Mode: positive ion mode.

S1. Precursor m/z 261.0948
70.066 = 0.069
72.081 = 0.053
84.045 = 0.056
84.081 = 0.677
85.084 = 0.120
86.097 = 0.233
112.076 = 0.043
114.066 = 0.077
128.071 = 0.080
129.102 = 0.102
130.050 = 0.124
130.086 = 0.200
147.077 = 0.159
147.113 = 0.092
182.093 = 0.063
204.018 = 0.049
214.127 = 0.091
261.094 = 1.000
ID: By mass alone: 130.050 C5H8NO3+, 86.097 C5H12N+, 84.081 C5H10N+, 84.045 C4H6NO+, 72.081 C4H10N+, 70.066 C4H8N+. RT 0.3 min.

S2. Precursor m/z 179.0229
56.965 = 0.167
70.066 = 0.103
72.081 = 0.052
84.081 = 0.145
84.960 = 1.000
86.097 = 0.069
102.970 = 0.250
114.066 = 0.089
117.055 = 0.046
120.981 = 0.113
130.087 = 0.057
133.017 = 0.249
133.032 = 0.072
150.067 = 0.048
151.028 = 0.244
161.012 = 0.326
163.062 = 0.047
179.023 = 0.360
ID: Likely calcium adduct ion: CaC4H11O5+. Estimated probability 0.89. RT 0.3 min.

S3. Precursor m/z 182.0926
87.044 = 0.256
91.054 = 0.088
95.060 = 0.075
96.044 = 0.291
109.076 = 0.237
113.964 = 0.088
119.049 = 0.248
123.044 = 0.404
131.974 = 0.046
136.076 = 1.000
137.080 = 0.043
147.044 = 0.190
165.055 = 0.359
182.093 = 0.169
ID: Best ion formula, uncertain: C8H12N3O2+. RT 0.3 min.

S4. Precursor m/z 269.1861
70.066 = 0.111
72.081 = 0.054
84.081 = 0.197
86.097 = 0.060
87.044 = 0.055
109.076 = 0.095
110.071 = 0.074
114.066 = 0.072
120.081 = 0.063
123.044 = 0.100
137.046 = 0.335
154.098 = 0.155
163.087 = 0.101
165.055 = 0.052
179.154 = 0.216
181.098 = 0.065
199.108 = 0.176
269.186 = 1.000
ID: By mass alone: 123.044 C7H7O2+, 120.081 C8H10N+, 109.076 C6H9N2+, 87.044 C4H7O2+, 86.097 C5H12N+, 84.081 C5H10N+, 72.081 C4H10N+, 70.066 C4H8N+. RT 0.5 min.

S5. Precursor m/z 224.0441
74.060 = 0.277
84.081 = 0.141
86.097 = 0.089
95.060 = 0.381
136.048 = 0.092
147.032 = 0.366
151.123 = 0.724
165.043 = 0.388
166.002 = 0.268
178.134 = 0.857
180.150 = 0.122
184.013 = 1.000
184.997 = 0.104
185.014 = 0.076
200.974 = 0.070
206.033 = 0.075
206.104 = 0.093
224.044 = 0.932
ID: By mass alone: 74.060 C3H8NO+. RT 0.3 min.

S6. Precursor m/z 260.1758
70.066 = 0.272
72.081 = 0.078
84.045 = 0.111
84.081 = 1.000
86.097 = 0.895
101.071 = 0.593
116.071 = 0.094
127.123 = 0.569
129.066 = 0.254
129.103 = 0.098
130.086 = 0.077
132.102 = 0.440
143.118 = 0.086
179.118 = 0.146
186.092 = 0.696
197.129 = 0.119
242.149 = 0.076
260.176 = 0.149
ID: By mass alone: 129.103 C6H13N2O+, 127.123 C7H15N2+, 101.071 C4H9N2O+, 86.097 C5H12N+, 84.081 C5H10N+, 84.045 C4H6NO+, 72.081 C4H10N+, 70.066 C4H8N+. Candidate ion formulas, none certain: C15H22N3O+ 0.33. RT 0.7 min.

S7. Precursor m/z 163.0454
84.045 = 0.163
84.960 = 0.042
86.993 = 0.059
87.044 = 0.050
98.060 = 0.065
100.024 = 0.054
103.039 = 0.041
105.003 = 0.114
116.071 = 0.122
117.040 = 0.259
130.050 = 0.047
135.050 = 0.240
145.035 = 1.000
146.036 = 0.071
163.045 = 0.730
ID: Losses from the precursor: H2O to 145.035, CO to 135.050, CH2O2 to 117.040. RT 0.3 min.

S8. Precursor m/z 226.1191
70.066 = 0.651 (C4H8N+)
84.045 = 0.168 (C4H6NO+)
84.081 = 0.294 (C5H10N+)
87.044 = 0.156 (C4H7O2+)
114.066 = 0.128 (C4H8N3O+)
122.060 = 0.107 (C7H8NO+)
136.076 = 0.111 (C8H10NO+ (C2H6N2O2 lost))
152.071 = 0.183 (C8H10NO2+ (C2H6N2O lost))
162.055 = 0.097 (C9H8NO2+ (CH8N2O lost))
180.066 = 0.353 (C9H10NO3+ (CH6N2 lost))
180.100 = 0.083
181.097 = 0.412 (C9H13N2O2+ (CH3NO lost))
198.076 = 0.141
208.061 = 0.096
208.097 = 0.321
209.045 = 0.108
209.092 = 1.000 (C10H13N2O3+ (NH3 lost))
209.129 = 0.098
ID: Likely formula C10H15N3O3 ([M+H]+, ion C10H16N3O3+). Likely class: Carboxylic acids and derivatives. Estimated probability 0.74. RT 0.4 min.
Chance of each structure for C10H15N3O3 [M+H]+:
  NC(=O)CCC1NC(=O)C2CCCN2C1=O (in silico) (0.15)
  NC(=O)C1CCC(=O)N2CCCC2C(=O)N1 (0.05)
  something else (0.80)
